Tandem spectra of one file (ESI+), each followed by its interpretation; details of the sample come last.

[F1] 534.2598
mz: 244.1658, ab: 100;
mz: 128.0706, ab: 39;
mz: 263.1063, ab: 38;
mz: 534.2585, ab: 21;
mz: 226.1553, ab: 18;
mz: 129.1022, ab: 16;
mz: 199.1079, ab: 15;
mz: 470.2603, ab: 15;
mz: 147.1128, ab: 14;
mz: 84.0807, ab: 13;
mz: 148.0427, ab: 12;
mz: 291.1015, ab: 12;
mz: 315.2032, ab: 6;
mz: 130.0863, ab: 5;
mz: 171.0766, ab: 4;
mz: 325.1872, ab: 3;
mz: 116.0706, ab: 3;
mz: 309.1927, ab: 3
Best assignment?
Formula candidates: C22H40N5O8S+ (score 0.23, explains 100%). Small ions: 147.1128 C6H15N2O2+, 130.0863 C6H12NO2+, 129.1022 C6H13N2O+, 128.0706 C6H10NO2+, 84.0807 C5H10N+. Eluted at 74 s.

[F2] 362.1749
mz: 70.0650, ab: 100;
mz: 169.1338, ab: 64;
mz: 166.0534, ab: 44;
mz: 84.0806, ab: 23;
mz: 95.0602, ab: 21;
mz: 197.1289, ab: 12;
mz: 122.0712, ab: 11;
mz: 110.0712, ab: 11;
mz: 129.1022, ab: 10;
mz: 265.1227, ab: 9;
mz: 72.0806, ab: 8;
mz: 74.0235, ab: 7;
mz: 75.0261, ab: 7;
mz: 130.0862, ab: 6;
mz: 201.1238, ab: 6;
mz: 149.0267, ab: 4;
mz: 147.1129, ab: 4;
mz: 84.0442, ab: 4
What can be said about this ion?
Formula candidates: C15H28N3O5S+ (score 0.56, explains 100%). If right, neutral C15H27N3O5S, [M+H]+. If C15H28N3O5S+: fragments: 265.1227 C10H21N2O4S+, 201.1238 C9H17N2O3+, 197.1289 C10H17N2O2+, 169.1338 C9H17N2O+, 166.0534 C5H12NO3S+, 149.0267 C5H9O3S+, 147.1129 C6H15N2O2+, 130.0862 C6H12NO2+, 129.1022 C6H13N2O+, 122.0712 C6H8N3+, 110.0712 C5H8N3+, 95.0602 C5H7N2+, 84.0806 C5H10N+, 75.0261 C3H7S+, 74.0235 C2H4NO2+, 72.0806 C4H10N+, 70.0650 C4H8N+. Eluted at 69 s.

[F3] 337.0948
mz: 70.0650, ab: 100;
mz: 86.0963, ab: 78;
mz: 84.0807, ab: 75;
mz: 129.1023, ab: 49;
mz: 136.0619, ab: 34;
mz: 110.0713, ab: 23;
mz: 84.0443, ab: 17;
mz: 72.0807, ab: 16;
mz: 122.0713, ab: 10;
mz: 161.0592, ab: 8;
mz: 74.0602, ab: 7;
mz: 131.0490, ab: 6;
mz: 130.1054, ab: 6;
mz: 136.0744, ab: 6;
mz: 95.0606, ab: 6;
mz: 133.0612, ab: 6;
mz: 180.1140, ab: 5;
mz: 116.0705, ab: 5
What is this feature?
Small ions: 136.0619 C5H6N5+, 129.1023 C6H13N2O+, 122.0713 C6H8N3+, 116.0705 C5H10NO2+, 110.0713 C5H8N3+, 95.0606 C5H7N2+, 86.0963 C5H12N+, 84.0807 C5H10N+, 84.0443 C4H6NO+, 74.0602 C3H8NO+, 72.0807 C4H10N+, 70.0650 C4H8N+. Eluted at 70 s.

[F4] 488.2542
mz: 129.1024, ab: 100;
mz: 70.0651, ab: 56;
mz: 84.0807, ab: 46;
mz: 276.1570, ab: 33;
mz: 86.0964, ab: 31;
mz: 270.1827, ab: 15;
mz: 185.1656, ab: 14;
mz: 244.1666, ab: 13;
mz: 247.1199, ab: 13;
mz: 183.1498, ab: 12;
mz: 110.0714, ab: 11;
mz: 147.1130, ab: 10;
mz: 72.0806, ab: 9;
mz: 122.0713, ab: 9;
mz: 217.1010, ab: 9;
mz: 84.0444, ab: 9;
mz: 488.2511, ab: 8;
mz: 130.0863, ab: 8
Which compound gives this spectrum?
Small ions: 147.1130 C6H15N2O2+, 130.0863 C6H12NO2+, 129.1024 C6H13N2O+, 122.0713 C6H8N3+, 110.0714 C5H8N3+, 86.0964 C5H12N+, 84.0807 C5H10N+, 84.0444 C4H6NO+, 72.0806 C4H10N+, 70.0651 C4H8N+. Eluted at 73 s.

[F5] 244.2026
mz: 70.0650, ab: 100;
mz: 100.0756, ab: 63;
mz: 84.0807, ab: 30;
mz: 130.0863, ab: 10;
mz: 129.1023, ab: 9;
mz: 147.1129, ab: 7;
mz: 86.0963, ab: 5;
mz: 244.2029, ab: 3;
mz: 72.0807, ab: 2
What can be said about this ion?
C12H26N3O2+; most likely C12H25N3O2 as [M+H]+. No structure assigned. (p = 0.90). Eluted at 72 s.
Annotated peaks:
  70.0650: C4H8N+
  84.0807: C5H10N+
  86.0963: C5H12N+
  100.0756: C5H10NO+
  129.1023: C6H13N2O+
  130.0863: C6H12NO2+
  147.1129: C6H15N2O2+
  244.2029: C12H26N3O2+ precursor
Structure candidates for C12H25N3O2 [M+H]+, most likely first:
  CCC(=O)NCCCCNCCCNC(C)=O (in silico) 17%
  none of these 83%

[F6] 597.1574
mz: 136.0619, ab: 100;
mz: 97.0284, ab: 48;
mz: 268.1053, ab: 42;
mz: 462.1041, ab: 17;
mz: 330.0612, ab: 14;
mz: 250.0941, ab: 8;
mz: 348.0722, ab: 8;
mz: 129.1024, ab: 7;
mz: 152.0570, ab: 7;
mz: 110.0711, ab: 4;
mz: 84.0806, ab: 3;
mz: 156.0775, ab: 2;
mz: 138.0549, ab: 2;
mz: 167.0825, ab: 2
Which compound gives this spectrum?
Tentatively Nc1ncnc2c1ncn2C1OC(COP(=O)(O)OC2C(CO)OC(n3cnc4c(N)ncnc43)C2O)C(O)C1O or a related isomer (C20H25N10O10P, [M+H]+). (p = 0.52). Eluted at 73 s.
Annotated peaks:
  97.0284: C5H5O2+
  129.1024: C6H13N2O+
  136.0619: C5H6N5+
  152.0570: C5H6N5O+
  250.0941: C10H12N5O3+
Structure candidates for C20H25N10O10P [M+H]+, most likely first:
  Nc1ncnc2c1ncn2C1OC(COP(=O)(O)OC2C(CO)OC(n3cnc4c(N)ncnc43)C2O)C(O)C1O 32%
  Nc1ncnc2c1ncn2C1OC(COP(=O)(O)OC2C(O)C(CO)OC2n2cnc3c(N)ncnc32)C(O)C1O 10%
  Nc1ncnc2c1ncn2C1OC(COP(=O)(O)OCC2OC(n3cnc4c(N)ncnc43)C(O)C2O)C(O)C1O 4%
  COC1OC(n2cnc3c(N)ncnc32)C(O)C1OP(=O)(O)OCC1OC(n2cnc3c(N)ncnc32)C(O)C1O 4%
  none of these 50%

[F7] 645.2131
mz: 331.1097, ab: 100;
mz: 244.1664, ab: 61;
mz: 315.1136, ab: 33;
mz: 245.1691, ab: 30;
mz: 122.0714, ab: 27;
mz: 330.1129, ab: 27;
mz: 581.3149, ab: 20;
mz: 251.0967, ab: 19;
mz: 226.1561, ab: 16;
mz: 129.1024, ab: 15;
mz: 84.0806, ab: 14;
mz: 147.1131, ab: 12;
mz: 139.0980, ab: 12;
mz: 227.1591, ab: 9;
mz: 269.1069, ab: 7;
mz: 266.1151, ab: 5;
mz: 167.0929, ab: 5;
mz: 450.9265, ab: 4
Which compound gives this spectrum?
Small ions: 147.1131 C6H15N2O2+, 139.0980 C6H11N4+, 129.1024 C6H13N2O+, 122.0714 C6H8N3+, 84.0806 C5H10N+. Eluted at 69 s.

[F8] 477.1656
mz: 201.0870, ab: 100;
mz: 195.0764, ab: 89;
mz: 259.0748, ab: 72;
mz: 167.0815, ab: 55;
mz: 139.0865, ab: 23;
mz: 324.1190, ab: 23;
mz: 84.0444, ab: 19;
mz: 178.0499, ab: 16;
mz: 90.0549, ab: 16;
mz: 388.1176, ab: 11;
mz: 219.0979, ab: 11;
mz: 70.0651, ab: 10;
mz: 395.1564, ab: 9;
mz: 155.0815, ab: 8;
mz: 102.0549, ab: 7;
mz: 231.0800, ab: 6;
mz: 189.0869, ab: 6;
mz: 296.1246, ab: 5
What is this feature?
C18H29N4O9S+; most likely C18H28N4O9S as [M+H]+. No structure assigned. (p = 0.82). Eluted at 76 s.
Annotated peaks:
  70.0651: C4H8N+
  84.0444: C4H6NO+
  90.0549: C3H8NO2+
  102.0549: C4H8NO2+
  139.0865: C7H11N2O+
  155.0815: C7H11N2O2+
  167.0815: C8H11N2O2+
  178.0499: C9H8NO3+
  189.0869: C7H13N2O4+
  195.0764: C9H11N2O3+
  201.0870: C8H13N2O4+
  219.0979: C8H15N2O5+
  296.1246: C13H18N3O5+
  324.1190: C14H18N3O6+
  388.1176: C15H22N3O7S+
  395.1564: C17H23N4O7+
Structure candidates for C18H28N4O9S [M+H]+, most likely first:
  CC(NC(=O)C(CCC(=O)O)NC(=O)C(CCS(C)=O)NC(=O)C1CCC(=O)N1)C(=O)O (in silico) 10%
  none of these 90%

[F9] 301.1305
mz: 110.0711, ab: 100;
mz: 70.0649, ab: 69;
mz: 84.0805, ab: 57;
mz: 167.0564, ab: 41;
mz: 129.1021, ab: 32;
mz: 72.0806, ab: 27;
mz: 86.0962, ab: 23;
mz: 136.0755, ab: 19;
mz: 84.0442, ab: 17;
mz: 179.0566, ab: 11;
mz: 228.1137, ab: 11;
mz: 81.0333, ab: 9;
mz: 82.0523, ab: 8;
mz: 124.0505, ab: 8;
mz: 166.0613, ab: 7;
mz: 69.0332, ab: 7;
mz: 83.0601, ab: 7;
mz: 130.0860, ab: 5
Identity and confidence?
C15H17N4O3+; most likely C15H16N4O3 as [M+H]+. No structure assigned. Likely class: Carboxylic acids and derivatives. A better scan would help confirm this. (p = 0.85). Eluted at 75 s.
Annotated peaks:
  69.0332: C4H5O+
  70.0649: C4H8N+
  72.0806: C4H10N+
  81.0333: C5H5O+
  83.0601: C4H7N2+
  84.0442: C4H6NO+
  84.0805: C5H10N+
  86.0962: C5H12N+
  110.0711: C5H8N3+
  124.0505: C5H6N3O+
  130.0860: C6H12NO2+
  136.0755: C8H10NO+
  166.0613: C7H8N3O2+
  167.0564: C6H7N4O2+
  179.0566: C7H7N4O2+
  228.1137: C13H14N3O+
Structure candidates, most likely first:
  O=C1NC(Cc2cnc[nH]2)C(=O)NC1Cc1ccc(O)cc1 as [M+H]+ (in silico) 17%
  YH dipeptide, NC(Cc1ccc(O)cc1)C(=O)NC(Cc1cnc[nH]1)C(=O)O as [M+H-H2O]+ 5%
  none of these 78%

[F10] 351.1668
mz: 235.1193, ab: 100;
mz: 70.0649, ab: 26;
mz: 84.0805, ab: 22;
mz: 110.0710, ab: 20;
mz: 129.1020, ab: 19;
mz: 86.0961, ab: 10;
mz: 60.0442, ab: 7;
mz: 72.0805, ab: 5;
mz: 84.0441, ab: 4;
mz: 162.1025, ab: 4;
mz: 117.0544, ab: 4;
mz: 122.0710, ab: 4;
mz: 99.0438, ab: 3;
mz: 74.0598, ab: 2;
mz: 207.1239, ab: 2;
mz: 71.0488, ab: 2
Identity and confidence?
Formula candidates: C16H23N4O5+ (score 0.41, explains 100%). Small ions: 129.1020 C6H13N2O+, 110.0710 C5H8N3+, 86.0961 C5H12N+, 84.0805 C5H10N+, 70.0649 C4H8N+, 60.0442 C2H6NO+. Eluted at 71 s.

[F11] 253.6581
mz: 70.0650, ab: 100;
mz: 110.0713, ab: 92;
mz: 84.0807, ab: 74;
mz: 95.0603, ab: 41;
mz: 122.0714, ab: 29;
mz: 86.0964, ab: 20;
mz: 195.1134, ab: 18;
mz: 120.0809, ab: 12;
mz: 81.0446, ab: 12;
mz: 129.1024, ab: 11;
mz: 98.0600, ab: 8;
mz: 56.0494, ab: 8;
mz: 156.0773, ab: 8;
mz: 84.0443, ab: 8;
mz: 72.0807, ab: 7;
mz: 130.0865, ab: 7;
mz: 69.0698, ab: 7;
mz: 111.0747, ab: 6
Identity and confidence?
No annotation. Eluted at 66 s.

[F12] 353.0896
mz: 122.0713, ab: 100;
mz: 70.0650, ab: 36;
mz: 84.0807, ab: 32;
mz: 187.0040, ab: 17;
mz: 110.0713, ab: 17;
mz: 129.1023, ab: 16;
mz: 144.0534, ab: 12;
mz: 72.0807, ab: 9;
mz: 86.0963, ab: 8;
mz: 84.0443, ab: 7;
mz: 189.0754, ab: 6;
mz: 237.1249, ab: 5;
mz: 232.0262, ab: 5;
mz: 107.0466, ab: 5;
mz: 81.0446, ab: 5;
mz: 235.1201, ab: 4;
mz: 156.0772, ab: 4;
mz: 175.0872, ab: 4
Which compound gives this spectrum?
C12H18N4NaO5S+; most likely C12H18N4O5S as [M+Na]+. No structure assigned. This ion alone may not settle the call. (p = 0.89). Eluted at 69 s.
Annotated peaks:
  70.0650: C4H8N+
  72.0807: C4H10N+
  81.0446: C4H5N2+
  84.0443: C4H6NO+
  84.0807: C5H10N+
  86.0963: C5H12N+
  107.0466: C5H8NaO+
  110.0713: C5H8N3+
  122.0713: C6H8N3+
  129.1023: C6H13N2O+
  144.0534: C6H7N3Na+
  187.0040: C5H8NaO4S+
  235.1201: C11H15N4O2+

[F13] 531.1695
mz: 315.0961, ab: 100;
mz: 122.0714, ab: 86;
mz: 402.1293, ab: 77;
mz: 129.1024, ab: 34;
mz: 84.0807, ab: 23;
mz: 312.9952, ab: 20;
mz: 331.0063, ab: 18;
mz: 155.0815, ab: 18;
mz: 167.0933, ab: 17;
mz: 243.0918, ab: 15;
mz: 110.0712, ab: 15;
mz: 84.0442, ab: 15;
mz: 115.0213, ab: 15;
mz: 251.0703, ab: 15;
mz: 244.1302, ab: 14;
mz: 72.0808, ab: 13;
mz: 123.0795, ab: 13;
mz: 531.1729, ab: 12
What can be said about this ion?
Small ions: 155.0815 C7H11N2O2+, 129.1024 C6H13N2O+, 122.0714 C6H8N3+, 110.0712 C5H8N3+, 84.0807 C5H10N+, 84.0442 C4H6NO+, 72.0808 C4H10N+. Eluted at 76 s.

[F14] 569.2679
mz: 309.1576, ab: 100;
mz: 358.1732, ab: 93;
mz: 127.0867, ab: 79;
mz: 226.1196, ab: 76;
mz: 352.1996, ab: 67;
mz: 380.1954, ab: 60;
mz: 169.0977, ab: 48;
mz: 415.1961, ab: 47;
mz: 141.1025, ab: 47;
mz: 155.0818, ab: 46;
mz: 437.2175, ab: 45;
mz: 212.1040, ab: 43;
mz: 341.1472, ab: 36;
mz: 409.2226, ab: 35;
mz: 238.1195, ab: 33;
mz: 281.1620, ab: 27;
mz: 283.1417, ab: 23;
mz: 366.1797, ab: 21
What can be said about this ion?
Small ions: 169.0977 C8H13N2O2+, 155.0818 C7H11N2O2+, 141.1025 C7H13N2O+, 127.0867 C6H11N2O+. Eluted at 76 s.

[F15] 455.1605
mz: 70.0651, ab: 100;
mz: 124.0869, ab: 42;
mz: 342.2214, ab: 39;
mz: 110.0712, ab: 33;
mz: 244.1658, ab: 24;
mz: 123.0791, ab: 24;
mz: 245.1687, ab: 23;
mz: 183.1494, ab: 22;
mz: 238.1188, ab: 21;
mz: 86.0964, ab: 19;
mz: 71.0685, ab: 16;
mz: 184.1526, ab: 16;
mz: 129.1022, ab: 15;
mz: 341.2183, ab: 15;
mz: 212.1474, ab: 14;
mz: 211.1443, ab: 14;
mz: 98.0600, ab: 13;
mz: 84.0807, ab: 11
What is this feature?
Small ions: 129.1022 C6H13N2O+, 124.0869 C6H10N3+, 110.0712 C5H8N3+, 98.0600 C5H8NO+, 86.0964 C5H12N+, 84.0807 C5H10N+, 70.0651 C4H8N+. Eluted at 70 s.

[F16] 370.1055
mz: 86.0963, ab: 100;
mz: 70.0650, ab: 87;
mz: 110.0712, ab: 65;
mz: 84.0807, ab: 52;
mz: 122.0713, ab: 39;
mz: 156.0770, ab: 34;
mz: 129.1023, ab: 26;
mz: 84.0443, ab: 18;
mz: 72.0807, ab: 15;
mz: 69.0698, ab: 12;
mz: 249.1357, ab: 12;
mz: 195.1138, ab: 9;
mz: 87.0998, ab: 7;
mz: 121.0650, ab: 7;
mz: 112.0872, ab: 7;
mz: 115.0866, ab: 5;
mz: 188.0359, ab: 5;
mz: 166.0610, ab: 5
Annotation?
Ion formula probably C13H21N3NaO6S+. This ion alone may not settle the call. (p = 0.85). Eluted at 69 s.
Annotated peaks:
  69.0698: C5H9+
  70.0650: C4H8N+
  72.0807: C4H10N+
  84.0443: C4H6NO+
  84.0807: C5H10N+
  86.0963: C5H12N+
  110.0712: C5H8N3+
  112.0872: C5H10N3+
  115.0866: C5H11N2O+
  121.0650: C8H9O+
  122.0713: C6H8N3+
  129.1023: C6H13N2O+
  156.0770: C6H10N3O2+
  166.0610: C7H8N3O2+
  188.0359: C5H11NNaO3S+

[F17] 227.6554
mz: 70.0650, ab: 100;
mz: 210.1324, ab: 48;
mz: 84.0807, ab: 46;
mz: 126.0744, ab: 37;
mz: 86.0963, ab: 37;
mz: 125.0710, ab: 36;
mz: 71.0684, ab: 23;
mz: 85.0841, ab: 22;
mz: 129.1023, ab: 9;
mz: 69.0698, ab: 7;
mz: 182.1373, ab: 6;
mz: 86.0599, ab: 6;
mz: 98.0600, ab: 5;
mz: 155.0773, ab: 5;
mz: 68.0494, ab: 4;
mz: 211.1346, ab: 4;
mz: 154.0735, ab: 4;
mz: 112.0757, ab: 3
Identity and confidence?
Not annotated. Eluted at 69 s.

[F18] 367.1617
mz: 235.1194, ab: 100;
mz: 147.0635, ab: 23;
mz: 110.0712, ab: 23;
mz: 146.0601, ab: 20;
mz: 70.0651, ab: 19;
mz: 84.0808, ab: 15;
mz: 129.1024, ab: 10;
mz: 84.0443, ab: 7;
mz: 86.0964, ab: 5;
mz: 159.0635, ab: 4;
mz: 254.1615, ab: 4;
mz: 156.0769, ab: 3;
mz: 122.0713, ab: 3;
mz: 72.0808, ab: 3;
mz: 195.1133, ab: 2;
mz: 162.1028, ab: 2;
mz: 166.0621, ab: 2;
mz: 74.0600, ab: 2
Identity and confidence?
Formula candidates: C16H23N4O6+ (score 0.43, explains 92%). Losses from the precursor: C5H8O4 to 235.1194. Small ions: 129.1024 C6H13N2O+, 110.0712 C5H8N3+, 86.0964 C5H12N+, 84.0808 C5H10N+, 84.0443 C4H6NO+, 70.0651 C4H8N+. Eluted at 68 s.

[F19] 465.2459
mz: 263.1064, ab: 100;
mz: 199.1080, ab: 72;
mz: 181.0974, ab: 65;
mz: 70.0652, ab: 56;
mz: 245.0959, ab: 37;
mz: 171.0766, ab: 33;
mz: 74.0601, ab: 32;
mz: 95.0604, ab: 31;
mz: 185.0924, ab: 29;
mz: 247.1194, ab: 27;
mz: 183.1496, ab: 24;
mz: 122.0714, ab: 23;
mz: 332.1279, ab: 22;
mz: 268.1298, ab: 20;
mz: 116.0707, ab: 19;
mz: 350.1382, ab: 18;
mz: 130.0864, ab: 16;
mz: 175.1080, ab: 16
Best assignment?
Ion formula probably C21H33N6O6+. This ion alone may not settle the call. (p = 0.56). Eluted at 76 s.
Annotated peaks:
  70.0652: C4H8N+
  74.0601: C3H8NO+
  95.0604: C5H7N2+
  116.0707: C5H10NO2+
  122.0714: C6H8N3+
  130.0864: C6H12NO2+
  171.0766: C7H11N2O3+
  175.1080: C7H15N2O3+
  181.0974: C9H13N2O2+
  183.1496: C10H19N2O+
  185.0924: C8H13N2O3+
  199.1080: C9H15N2O3+
  247.1194: C12H15N4O2+
  268.1298: C12H18N3O4+
  332.1279: C19H16N4O2+•
  350.1382: C19H18N4O3+•

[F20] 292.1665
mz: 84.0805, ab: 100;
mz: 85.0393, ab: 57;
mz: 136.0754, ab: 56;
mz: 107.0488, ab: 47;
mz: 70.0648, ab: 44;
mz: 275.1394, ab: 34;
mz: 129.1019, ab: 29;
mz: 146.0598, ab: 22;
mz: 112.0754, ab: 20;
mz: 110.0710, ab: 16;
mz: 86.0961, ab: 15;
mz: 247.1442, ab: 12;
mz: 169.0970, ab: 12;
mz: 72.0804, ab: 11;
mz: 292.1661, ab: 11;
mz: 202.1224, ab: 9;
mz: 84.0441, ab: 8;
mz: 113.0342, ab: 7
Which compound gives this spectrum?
Ion formula C15H22N3O3+; adduct and structure open. A better scan would help confirm this. (p = 0.95). Eluted at 75 s.
Annotated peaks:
  70.0648: C4H8N+
  72.0804: C4H10N+
  84.0441: C4H6NO+
  84.0805: C5H10N+
  85.0393: C3H5N2O+
  86.0961: C5H12N+
  107.0488: C7H7O+
  110.0710: C5H8N3+
  112.0754: C6H10NO+
  113.0342: C4H5N2O2+
  129.1019: C6H13N2O+
  136.0754: C8H10NO+
  146.0598: C9H8NO+
  169.0970: C8H13N2O2+
  202.1224: C13H16NO+
  247.1442: C14H19N2O2+
  275.1394: C15H19N2O3+
  292.1661: C15H22N3O3+ precursor

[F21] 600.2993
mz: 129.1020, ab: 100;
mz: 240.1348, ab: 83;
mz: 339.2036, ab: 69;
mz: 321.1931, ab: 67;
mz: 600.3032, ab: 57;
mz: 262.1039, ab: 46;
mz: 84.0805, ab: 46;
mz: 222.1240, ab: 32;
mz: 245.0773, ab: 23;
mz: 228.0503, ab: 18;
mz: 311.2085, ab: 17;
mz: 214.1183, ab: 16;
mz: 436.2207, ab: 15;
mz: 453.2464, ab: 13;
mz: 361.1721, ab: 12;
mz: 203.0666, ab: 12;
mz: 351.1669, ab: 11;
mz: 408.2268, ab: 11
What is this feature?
Small ions: 129.1020 C6H13N2O+, 84.0805 C5H10N+. Eluted at 76 s.

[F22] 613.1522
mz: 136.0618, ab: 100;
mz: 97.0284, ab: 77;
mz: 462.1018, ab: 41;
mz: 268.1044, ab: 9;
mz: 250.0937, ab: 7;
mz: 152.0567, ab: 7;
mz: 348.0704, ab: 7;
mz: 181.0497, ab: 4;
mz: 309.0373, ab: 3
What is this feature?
C20H26N10O11P+; most likely C20H25N10O11P as [M+H]+. No structure assigned. Likely class: Purine nucleotides. (p = 0.97). Eluted at 70 s.
Annotated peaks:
  97.0284: C5H5O2+
  136.0618: C5H6N5+
  152.0567: C5H6N5O+
  181.0497: C9H9O4+
  250.0937: C10H12N5O3+
  268.1044: C10H14N5O4+
Structure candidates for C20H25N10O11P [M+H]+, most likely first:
  Nc1nc2c(ncn2C2OC(CO)C(OP(=O)(O)OCC3OC(n4cnc5c(N)ncnc54)C(O)C3O)C2O)c(=O)[nH]1 14%
  Nc1nc2c(ncn2C2OC(CO)C(O)C2OP(=O)(O)OCC2OC(n3cnc4c(N)ncnc43)C(O)C2O)c(=O)[nH]1 10%
  Nc1nc2c(ncn2C2OC(COP(=O)(O)OC3C(CO)OC(n4cnc5c(N)ncnc54)C3O)C(O)C2O)c(=O)[nH]1 8%
  none of these 68%

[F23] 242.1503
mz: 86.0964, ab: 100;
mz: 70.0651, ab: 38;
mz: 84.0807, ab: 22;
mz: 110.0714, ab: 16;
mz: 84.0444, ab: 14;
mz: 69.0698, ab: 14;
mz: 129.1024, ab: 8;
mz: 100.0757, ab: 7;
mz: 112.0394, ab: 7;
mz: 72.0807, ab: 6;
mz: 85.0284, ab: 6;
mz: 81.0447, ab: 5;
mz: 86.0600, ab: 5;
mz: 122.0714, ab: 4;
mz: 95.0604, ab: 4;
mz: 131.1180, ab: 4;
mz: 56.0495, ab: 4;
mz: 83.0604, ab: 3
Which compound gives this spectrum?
Formula candidates: C11H20N3O3+ (score 0.79, explains 100%). If right, neutral C11H19N3O3, [M+H]+. If C11H20N3O3+: fragment formulas: 129.1024 C6H13N2O+, 122.0714 C6H8N3+, 112.0394 C5H6NO2+, 110.0714 C5H8N3+, 100.0757 C5H10NO+, 86.0964 C5H12N+, 86.0600 C4H8NO+, 85.0284 C4H5O2+, 84.0807 C5H10N+, 84.0444 C4H6NO+, 81.0447 C4H5N2+, 72.0807 C4H10N+, 70.0651 C4H8N+, 69.0698 C5H9+. Eluted at 66 s.

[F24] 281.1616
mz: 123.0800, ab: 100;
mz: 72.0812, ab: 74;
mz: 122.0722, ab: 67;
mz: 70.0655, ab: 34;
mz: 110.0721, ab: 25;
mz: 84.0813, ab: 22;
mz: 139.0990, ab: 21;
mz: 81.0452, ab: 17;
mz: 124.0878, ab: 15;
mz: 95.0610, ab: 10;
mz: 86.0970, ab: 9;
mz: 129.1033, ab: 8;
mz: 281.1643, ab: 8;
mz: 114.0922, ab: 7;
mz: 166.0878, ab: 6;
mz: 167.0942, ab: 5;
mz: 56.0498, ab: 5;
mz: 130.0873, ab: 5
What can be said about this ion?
Ion formula probably C13H21N4O3+. A better scan would help confirm this. (p = 0.65). Eluted at 77 s.
Annotated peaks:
  56.0498: C3H6N+
  70.0655: C4H8N+
  72.0812: C4H10N+
  81.0452: C4H5N2+
  84.0813: C5H10N+
  86.0970: C5H12N+
  95.0610: C5H7N2+
  110.0721: C5H8N3+
  114.0922: C6H12NO+
  122.0722: C6H8N3+
  123.0800: C8H11O+
  124.0878: C6H10N3+
  129.1033: C6H13N2O+
  130.0873: C6H12NO2+
  281.1643: C13H21N4O3+ precursor

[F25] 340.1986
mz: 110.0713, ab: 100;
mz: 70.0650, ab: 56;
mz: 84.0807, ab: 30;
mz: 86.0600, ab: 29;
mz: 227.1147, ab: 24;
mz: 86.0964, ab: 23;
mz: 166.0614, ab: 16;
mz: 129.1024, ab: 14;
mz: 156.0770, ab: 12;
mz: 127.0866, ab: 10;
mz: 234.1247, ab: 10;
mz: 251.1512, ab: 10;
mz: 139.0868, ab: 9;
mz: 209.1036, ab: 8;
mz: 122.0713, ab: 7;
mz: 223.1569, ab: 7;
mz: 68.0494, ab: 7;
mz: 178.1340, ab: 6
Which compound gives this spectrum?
Tentatively CC(C)CC(N)C(=O)NC(Cc1cnc[nH]1)C(=O)NC(C)C(=O)O or a related isomer (C15H25N5O4, [M+H]+). (p = 0.50). Eluted at 77 s.
Annotated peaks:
  68.0494: C4H6N+
  70.0650: C4H8N+
  84.0807: C5H10N+
  86.0600: C4H8NO+
  86.0964: C5H12N+
  110.0713: C5H8N3+
  122.0713: C6H8N3+
  127.0866: C6H11N2O+
  129.1024: C6H13N2O+
  139.0868: C7H11N2O+
  156.0770: C6H10N3O2+
  166.0614: C7H8N3O2+
  178.1340: C10H16N3+
  209.1036: C9H13N4O2+
  227.1147: C9H15N4O3+
  234.1247: C12H16N3O2+
  251.1512: C12H19N4O2+

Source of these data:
Species: Escherichia coli
Instrument: Orbitrap ID-X
This injection: extract: XAD resin; method: Orbitrap ID-X LC-MS/MS; medium: M20
Study: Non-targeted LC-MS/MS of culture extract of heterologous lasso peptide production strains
